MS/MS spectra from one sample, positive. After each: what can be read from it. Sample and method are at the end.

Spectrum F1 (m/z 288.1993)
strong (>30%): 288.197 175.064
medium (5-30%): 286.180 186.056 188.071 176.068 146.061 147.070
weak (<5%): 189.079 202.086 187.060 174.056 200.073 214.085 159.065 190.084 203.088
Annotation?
Reads as calcium adduct ion (CaC17H30N+). (p = 0.56). It comes off at 5.1 min.

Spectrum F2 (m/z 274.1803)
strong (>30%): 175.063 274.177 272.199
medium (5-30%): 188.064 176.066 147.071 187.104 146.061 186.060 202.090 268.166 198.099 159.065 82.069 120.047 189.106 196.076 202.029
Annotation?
C17H24NO2+; most likely C17H23NO2 as [M+H]+. No structure assigned. It comes off at 5.1 min.

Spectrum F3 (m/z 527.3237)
strong (>30%): 527.319 [C26H48NaO9+ (precursor)] 357.188 381.262 [C20H38NaO5+] 211.131
medium (5-30%): 382.262 329.126 409.177 358.198 245.115 287.119 169.046 [C6H10NaO4+] 263.113 305.128
weak (<5%): 140.987 158.999 411.973 189.007 299.122
Annotation?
[M+Na]+ of C26H48O9; probably Rha-C10-C10, CCCCCCCC(CC(=O)O)OC(=O)CC(CCCCCCC)OC1OC(C)C(O)C(O)C1O or a near isomer. Class: Fatty Acyls. (p = 0.70). It comes off at 5.1 min.
Possible structures for C26H48O9 [M+Na]+ (probability): 0.70 Rha-C10-C10, CCCCCCCC(CC(=O)O)OC(=O)CC(CCCCCCC)OC1OC(C)C(O)C(O)C1O; 0.04 CCCCCCCCC(OC(=O)CC(CCCCCCC)OC1OC(C)C(O)C(O)C1O)C(=O)O; 0.26 not listed

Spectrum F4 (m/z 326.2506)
strong (>30%): 326.248 [C22H32NO+ (precursor)] 324.231 172.076 [C11H10NO+]
medium (5-30%): 159.068 198.092 [C13H12NO+] 184.078 [C12H10NO+] 173.082 160.073 185.082
weak (<5%): 186.088 183.073 212.106 [C14H14NO+] 199.097 214.128 200.107 [C13H14NO+] 168.081 [C12H10N+] 256.162 240.134
Annotation?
C22H32NO+; most likely C22H31NO as [M+H]+. No structure assigned. Class: Quinolines and derivatives. (p = 0.93). It comes off at 5.1 min.
Possible structures for C22H31NO [M+H]+ (probability): 0.30 2-[(E)-tridec-4-enyl]-1H-quinolin-4-one, CCCCCCCCC=CCCCc1cc(=O)c2ccccc2[nH]1; 0.70 not listed

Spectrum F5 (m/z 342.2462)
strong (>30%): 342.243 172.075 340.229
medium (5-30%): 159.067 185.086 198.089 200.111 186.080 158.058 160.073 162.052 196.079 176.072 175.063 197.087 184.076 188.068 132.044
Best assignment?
Best ion formula, uncertain: C22H32NO2+. It comes off at 5.1 min.

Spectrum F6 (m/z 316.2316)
strong (>30%): 316.228 [C20H30NO2+ (precursor)] 159.069
medium (5-30%): 314.214 175.064 162.055 [C9H8NO2+] 172.077 [C11H10NO+] 186.090 [C12H12NO+] 188.074
weak (<5%): 160.071 298.218 [C20H28NO+ (H2O lost)] 176.072 [C10H10NO2+] 146.060 [C9H8NO+] 174.058 173.082 144.048 214.120 [C14H16NO+] 158.059 [C10H8NO+] 189.076
Which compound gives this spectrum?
C20H30NO2+; most likely C20H29NO2 as [M+H]+. No structure assigned. (p = 0.71). It comes off at 5.2 min.

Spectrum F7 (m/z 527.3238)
strong (>30%): 527.319 [C26H48NaO9+ (precursor)] 211.129 [C10H20NaO3+] 381.257 [C20H38NaO5+] 357.191
medium (5-30%): 382.260 358.190 212.136 187.054 287.122 263.113 245.116 219.024 185.014
weak (<5%): 428.225 305.137 433.252 306.133 391.157
Which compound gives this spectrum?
[M+Na]+ of C26H48O9; a weak lead is Rha-C10-C10, CCCCCCCC(CC(=O)O)OC(=O)CC(CCCCCCC)OC1OC(C)C(O)C(O)C1O or something close to it. Class: Fatty Acyls. (p = 0.69). It comes off at 5.2 min.
Possible structures for C26H48O9 [M+Na]+ (probability): 0.69 Rha-C10-C10, CCCCCCCC(CC(=O)O)OC(=O)CC(CCCCCCC)OC1OC(C)C(O)C(O)C1O; 0.04 CCCCCCCCC(OC(=O)CC(CCCCCCC)OC1OC(C)C(O)C(O)C1O)C(=O)O; 0.27 not listed

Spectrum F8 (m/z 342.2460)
strong (>30%): 342.243 [C22H32NO2+ (precursor)] 159.068
medium (5-30%): 172.076 [C11H10NO+] 340.229 324.235 [C22H30NO+ (H2O lost)] 186.089 [C12H12NO+] 176.071 [C10H10NO2+] 158.061 [C10H8NO+] 184.077 [C12H10NO+] 173.081 175.063 196.076 199.089 198.096
weak (<5%): 325.244 185.079 162.051 266.165
Annotation?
Best ion formula, uncertain: C22H32NO2+. This scan alone may not settle the call. (p = 0.63). It comes off at 5.2 min.

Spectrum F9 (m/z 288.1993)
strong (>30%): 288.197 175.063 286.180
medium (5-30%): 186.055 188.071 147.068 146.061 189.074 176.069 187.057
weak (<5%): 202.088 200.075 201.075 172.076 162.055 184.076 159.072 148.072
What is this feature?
Reads as calcium adduct ion (CaC17H30N+). (p = 0.56). It comes off at 5.2 min.

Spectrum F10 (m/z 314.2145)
strong (>30%): 314.211 [C20H28NO2+ (precursor)] 175.062 188.071 [C11H10NO2+]
medium (5-30%): 159.069 245.104 263.117 174.054 [C10H8NO2+] 146.067 162.057 227.090 176.073 189.074 221.106 158.056 213.052 312.222 147.071 85.028 [C4H5O2+]
Best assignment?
Best ion formula, uncertain: C20H28NO2+. Class: Quinolines and derivatives. (p = 0.59). It comes off at 5.2 min.
Possible structures for C20H27NO2 [M+H]+ (probability): 0.38 1-hydroxy-2-[(Z)-undec-4-enyl]quinolin-4-one, CCCCCCC=CCCCc1cc(=O)c2ccccc2n1O; 0.04 1-methoxy-3-methyl-2-[(E)-non-2-enyl]quinolin-4-one, CCCCCCC=CCc1c(C)c(=O)c2ccccc2n1OC; 0.58 not listed

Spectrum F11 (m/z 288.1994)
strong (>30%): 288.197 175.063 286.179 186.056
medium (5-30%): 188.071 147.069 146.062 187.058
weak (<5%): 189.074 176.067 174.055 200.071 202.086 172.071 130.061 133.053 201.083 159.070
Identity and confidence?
Reads as calcium adduct ion (CaC17H30N+). (p = 0.56). It comes off at 5.2 min.

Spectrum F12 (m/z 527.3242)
strong (>30%): 527.321 [C26H48NaO9+ (precursor)] 381.262 [C20H38NaO5+] 211.130 [C10H20NaO3+] 357.189
medium (5-30%): 263.113 382.264 212.135 169.048 415.232 187.057 [C6H12NaO5+] 221.037 263.043 433.251 227.093 [C11H15O5+] 358.190 409.174 245.034 245.106
Identity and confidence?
[M+Na]+ of C26H48O9; probably Rha-C10-C10, CCCCCCCC(CC(=O)O)OC(=O)CC(CCCCCCC)OC1OC(C)C(O)C(O)C1O or a near isomer. Class: Fatty Acyls. (p = 0.76). It comes off at 5.3 min.
Possible structures for C26H48O9 [M+Na]+ (probability): 0.76 Rha-C10-C10, CCCCCCCC(CC(=O)O)OC(=O)CC(CCCCCCC)OC1OC(C)C(O)C(O)C1O; 0.24 not listed

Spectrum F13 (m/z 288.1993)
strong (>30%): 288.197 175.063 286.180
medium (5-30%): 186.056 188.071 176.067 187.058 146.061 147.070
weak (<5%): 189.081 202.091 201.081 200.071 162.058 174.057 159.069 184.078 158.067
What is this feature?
Reads as calcium adduct ion (CaC17H30N+). (p = 0.56). It comes off at 5.3 min.

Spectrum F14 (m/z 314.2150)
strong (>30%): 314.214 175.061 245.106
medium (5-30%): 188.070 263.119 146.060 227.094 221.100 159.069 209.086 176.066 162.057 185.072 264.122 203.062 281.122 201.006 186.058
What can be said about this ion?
Best ion formula, uncertain: C20H28NO2+. This scan alone may not settle the call. It comes off at 5.3 min.

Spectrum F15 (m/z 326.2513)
strong (>30%): 326.248 [C22H32NO+ (precursor)]
medium (5-30%): 324.231 172.076 [C11H10NO+] 159.069 198.090 [C13H12NO+] 184.079
weak (<5%): 199.095 186.092 [C12H12NO+] 160.077 [C10H10NO+] 173.082 185.084 214.124 [C14H16NO+] 203.056 212.105 [C14H14NO+] 253.142 158.061 [C10H8NO+] 211.101 168.083
Annotation?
C22H32NO+; most likely C22H31NO as [M+H]+. No structure assigned. (p = 0.96). It comes off at 5.3 min.
Possible structures for C22H31NO [M+H]+ (probability): 0.30 2-[(E)-tridec-4-enyl]-1H-quinolin-4-one, CCCCCCCCC=CCCCc1cc(=O)c2ccccc2[nH]1; 0.05 3-[(E)-dodec-1-enyl]-2-methyl-1H-quinolin-4-one, CCCCCCCCCCC=Cc1c(C)[nH]c2ccccc2c1=O; 0.65 not listed

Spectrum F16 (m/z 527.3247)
strong (>30%): 381.260 [C20H38NaO5+] 527.318 [C26H48NaO9+ (precursor)] 357.189 211.130 382.258
medium (5-30%): 188.061 245.034 245.104 [C11H17O6+] 287.126 212.102 185.086 135.005 [C5H4NaO3+] 198.087 222.024 342.047 140.979 [C3H2NaO5+] 263.048 313.136
Best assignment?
[M+Na]+ of C26H48O9; a weak lead is Rha-C10-C10, CCCCCCCC(CC(=O)O)OC(=O)CC(CCCCCCC)OC1OC(C)C(O)C(O)C1O or something close to it. This scan alone may not settle the call. (p = 0.66). It comes off at 5.3 min.
Possible structures for C26H48O9 [M+Na]+ (probability): 0.66 Rha-C10-C10, CCCCCCCC(CC(=O)O)OC(=O)CC(CCCCCCC)OC1OC(C)C(O)C(O)C1O; 0.03 CCCCCCCCC(OC(=O)CC(CCCCCCC)OC1OC(C)C(O)C(O)C1O)C(=O)O; 0.31 not listed

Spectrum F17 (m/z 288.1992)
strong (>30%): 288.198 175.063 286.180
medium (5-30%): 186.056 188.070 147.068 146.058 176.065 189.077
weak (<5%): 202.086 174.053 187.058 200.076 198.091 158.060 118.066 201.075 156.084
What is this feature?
Reads as calcium adduct ion (CaC17H30N+). (p = 0.56). It comes off at 5.3 min.

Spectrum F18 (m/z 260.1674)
strong (>30%): 260.166 [C16H22NO2+ (precursor)] 175.062
medium (5-30%): 146.060 [C9H8NO+] 147.067 189.079 186.057
weak (<5%): 176.069 258.144 188.079 159.068 187.051 201.083 174.060 134.059 [C8H8NO+] 200.085 252.958 162.059 190.080
Which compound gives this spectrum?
Tentatively 2-heptyl-3-hydroxy-4(1H)-Quinolone, CCCCCCCc1nc2ccccc2c(O)c1O (C16H21NO2, [M+H]+). (p = 0.51). It comes off at 5.3 min.
Possible structures for C16H21NO2 [M+H]+ (probability): 0.51 2-heptyl-3-hydroxy-4(1H)-Quinolone, CCCCCCCc1nc2ccccc2c(O)c1O; 0.49 not listed

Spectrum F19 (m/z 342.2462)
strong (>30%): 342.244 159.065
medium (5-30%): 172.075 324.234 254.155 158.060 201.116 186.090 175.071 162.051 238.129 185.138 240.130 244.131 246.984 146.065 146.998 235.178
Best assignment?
Best ion formula, uncertain: C22H32NO2+. It comes off at 5.3 min.

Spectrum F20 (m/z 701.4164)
strong (>30%): 701.408 [C34H62NaO13+ (precursor)] 409.293 315.105
medium (5-30%): 503.254 [C24H39O11+] 410.307 555.346 [C28H52NaO9+] 699.360 211.130 [C10H20NaO3+] 221.036 519.210 [C21H36NaO13+] 333.122 205.039 537.216 556.351 129.064 263.042 [C9H11O9+] 504.249 409.170
Which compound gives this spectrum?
C34H62NaO13+; most likely C34H62O13 as [M+Na]+. No structure assigned. This scan alone may not settle the call. (p = 0.74). It comes off at 5.4 min.
Possible structures for C34H62O13 [M+Na]+ (probability): 0.27 CCCCCCCCCC(CC(=O)O)OC(=O)CC(CCCCCCC)OC1OC(C)C(O)C(O)C1OC1OC(C)C(O)C(O)C1O; 0.73 not listed

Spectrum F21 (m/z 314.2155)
strong (>30%): 314.214 [C20H28NO2+ (precursor)] 175.062
medium (5-30%): 188.070 [C11H10NO2+] 312.222 186.057 [C11H8NO2+] 174.056 [C10H8NO2+] 189.075 146.063 176.073 184.082 161.043 147.072 185.091 263.120 226.089 159.070 162.050
weak (<5%): 296.188
Identity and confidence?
Best ion formula, uncertain: C20H28NO2+. This scan alone may not settle the call. (p = 0.75). It comes off at 5.4 min.
Possible structures for C20H27NO2 [M+H]+ (probability): 0.13 1-hydroxy-2-[(Z)-undec-4-enyl]quinolin-4-one, CCCCCCC=CCCCc1cc(=O)c2ccccc2n1O; 0.03 2-((Z)-undec-4'-enyl)-4-hydroxyquinoline N-oxide, CCCCCCC=CCCCc1cc(O)c2ccccc2[n+]1[O-]; 0.84 not listed

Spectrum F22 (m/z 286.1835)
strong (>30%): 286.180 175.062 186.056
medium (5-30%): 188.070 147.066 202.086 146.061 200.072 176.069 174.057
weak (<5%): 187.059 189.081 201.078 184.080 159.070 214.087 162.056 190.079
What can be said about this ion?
Reads as calcium adduct ion (CaC15H29NNa+). (p = 0.79). It comes off at 5.4 min.

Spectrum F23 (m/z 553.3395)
strong (>30%): 553.333 [C28H50NaO9+ (precursor)] 407.277 [C22H40NaO5+] 211.129 [C10H20NaO3+] 357.186 [C16H30NaO7+] 408.280
medium (5-30%): 270.183 358.181 399.429 286.182 279.035 349.144 [C13H26NaO9+] 551.355 193.114 127.031 207.015 [C6H7O8+] 213.260 299.118 307.192 [C18H27O4+]
Annotation?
C28H50NaO9+; most likely C28H50O9 as [M+Na]+. No structure assigned. Class: Fatty Acyls. This scan alone may not settle the call. (p = 0.91). It comes off at 5.5 min.
Possible structures for C28H50O9 [M+Na]+ (probability): 0.18 CCCCCCC=CCC(CC(=O)OC(CCCCCCC)CC(=O)O)OC1OC(C)C(O)C(O)C1O; 0.06 CCCCCCCC=CC(CC(=O)O)OC(=O)CC(CCCCCCC)OC1OC(C)C(O)C(O)C1O (in silico); 0.76 not listed

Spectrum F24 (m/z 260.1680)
strong (>30%): 260.164 [C16H22NO2+ (precursor)] 175.064
medium (5-30%): 176.067 146.061 [C9H8NO+] 258.155 147.069 188.074 186.056
weak (<5%): 202.087 [C12H12NO2+ (C4H10 lost)] 159.068 130.059 245.110 200.074 162.059 187.104 255.959 190.088 153.120
Which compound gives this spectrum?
C16H22NO2+; most likely C16H21NO2 as [M+H]+. No structure assigned. This scan alone may not settle the call. (p = 0.80). It comes off at 5.5 min.
Possible structures for C16H21NO2 [M+H]+ (probability): 0.24 2-heptyl-3-hydroxy-4(1H)-Quinolone, CCCCCCCc1nc2ccccc2c(O)c1O; 0.76 not listed

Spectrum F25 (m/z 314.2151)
strong (>30%): 314.211 175.064
medium (5-30%): 188.068 174.055 [C10H8NO2+] 159.066 146.061 [C9H8NO+] 214.081 312.205 189.080 186.054 [C11H8NO2+] 176.071 [C10H10NO2+] 245.104
weak (<5%): 216.100 [C13H14NO2+ (C7H14 lost)] 272.199 [C18H26NO+ (C2H2O lost)] 225.103 148.075 [C9H10NO+] 209.083 158.060 [C10H8NO+]
What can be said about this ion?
Best ion formula, uncertain: C20H28NO2+. This scan alone may not settle the call. (p = 0.84). It comes off at 5.5 min.
Possible structures for C20H27NO2 [M+H]+ (probability): 0.14 1-hydroxy-2-[(Z)-undec-4-enyl]quinolin-4-one, CCCCCCC=CCCCc1cc(=O)c2ccccc2n1O; 0.86 not listed

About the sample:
Species: Pseudomonas aeruginosa
Instrument: microTOF LC
Run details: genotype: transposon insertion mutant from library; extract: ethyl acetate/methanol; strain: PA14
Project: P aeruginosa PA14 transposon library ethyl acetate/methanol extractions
